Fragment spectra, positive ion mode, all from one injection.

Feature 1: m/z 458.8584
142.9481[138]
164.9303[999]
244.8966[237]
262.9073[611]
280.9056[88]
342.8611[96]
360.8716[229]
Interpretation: Likely inorganic or metal-containing ion. Confidence 0.80. RT = 0.3 min

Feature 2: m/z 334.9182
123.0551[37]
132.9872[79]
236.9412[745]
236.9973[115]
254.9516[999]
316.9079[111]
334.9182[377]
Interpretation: Likely inorganic or metal-containing ion. Confidence 0.80. RT = 0.3 min

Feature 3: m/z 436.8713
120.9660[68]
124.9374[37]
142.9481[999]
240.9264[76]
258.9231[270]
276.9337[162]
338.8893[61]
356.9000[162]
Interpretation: Likely inorganic or metal-containing ion. Confidence 0.65. RT = 0.3 min

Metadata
Species: Escherichia coli
Instrument: Q Exactive
Preparation in this study: Extracts of bacterial cultures analysed by LC-MS/MS on a Q Exactive for feature-based molecular networking.
Strain: Nissle
Title: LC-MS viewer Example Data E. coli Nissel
Keywords: LC-MS viewer, Feature-based Molecular Networking, Metabolomics, Test Data, KO Mutant, E. coli Nissel
